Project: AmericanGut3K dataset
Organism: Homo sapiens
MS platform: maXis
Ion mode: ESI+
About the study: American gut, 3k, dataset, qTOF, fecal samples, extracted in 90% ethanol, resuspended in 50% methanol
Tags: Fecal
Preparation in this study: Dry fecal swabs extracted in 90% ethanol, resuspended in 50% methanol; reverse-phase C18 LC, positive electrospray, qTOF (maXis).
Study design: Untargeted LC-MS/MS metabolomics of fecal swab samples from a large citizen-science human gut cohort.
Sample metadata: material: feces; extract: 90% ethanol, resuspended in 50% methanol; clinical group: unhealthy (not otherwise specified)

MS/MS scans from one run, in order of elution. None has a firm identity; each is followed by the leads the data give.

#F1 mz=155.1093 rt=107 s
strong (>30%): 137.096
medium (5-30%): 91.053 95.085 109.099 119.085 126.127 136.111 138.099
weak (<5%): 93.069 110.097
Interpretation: Formula: undetermined. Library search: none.

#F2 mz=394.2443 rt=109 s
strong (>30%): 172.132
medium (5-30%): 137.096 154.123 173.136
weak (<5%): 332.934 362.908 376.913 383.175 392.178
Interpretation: Low-mass fragments fit 137.096 C9H13O+. Ranked ion formulas (unconfirmed): C18H36NO8+, score 0.11. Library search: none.

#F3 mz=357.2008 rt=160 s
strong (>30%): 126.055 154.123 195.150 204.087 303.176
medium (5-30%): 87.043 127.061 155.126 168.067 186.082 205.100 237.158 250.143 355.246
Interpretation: Low-mass fragments fit 154.123 C9H16NO+, 126.055 C6H8NO2+. Formula: undetermined. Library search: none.

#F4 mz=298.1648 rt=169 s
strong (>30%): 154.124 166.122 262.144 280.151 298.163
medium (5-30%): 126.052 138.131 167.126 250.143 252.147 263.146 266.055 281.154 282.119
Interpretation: Losses from the precursor: 2 H2O to 262.144, C5H8O4 to 166.122. Formula: undetermined. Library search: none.

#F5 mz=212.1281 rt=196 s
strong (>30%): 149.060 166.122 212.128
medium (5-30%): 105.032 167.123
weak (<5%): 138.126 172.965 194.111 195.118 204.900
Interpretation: Likely formula C11H17NO3 ([M+H]+, ion C11H18NO3+). Class: Carboxylic acids and derivatives. A better scan would help confirm this.
Fragment ions: 212.128: C11H18NO3+ (precursor); 166.122: C10H16NO+; 149.060: C9H9O2+

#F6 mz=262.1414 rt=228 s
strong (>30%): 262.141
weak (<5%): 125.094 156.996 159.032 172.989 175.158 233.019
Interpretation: Ion formula probably C13H21NNaO3+.

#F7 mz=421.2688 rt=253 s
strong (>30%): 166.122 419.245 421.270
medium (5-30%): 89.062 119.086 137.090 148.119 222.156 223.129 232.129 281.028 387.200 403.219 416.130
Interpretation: Low-mass fragments fit 119.086 C9H11+. Formula: undetermined. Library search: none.

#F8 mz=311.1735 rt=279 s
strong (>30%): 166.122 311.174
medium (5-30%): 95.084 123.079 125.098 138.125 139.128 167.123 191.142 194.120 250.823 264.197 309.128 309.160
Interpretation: Ranked ion formulas (unconfirmed): C19H23N2O2+, score 0.73. Top candidate: [M+H]+ of C19H22N2O2. Assuming C19H23N2O2+: fragment formulas: 191.142 C13H19O+, 166.122 C10H16NO+. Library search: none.

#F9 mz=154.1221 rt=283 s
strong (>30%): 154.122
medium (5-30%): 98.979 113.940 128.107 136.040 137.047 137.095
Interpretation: Ion formula probably C9H16NO+.

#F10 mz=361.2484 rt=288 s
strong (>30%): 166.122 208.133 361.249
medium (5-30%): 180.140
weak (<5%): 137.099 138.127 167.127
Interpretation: Ranked ion formulas (unconfirmed): C21H33N2O3+, score 0.34. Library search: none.
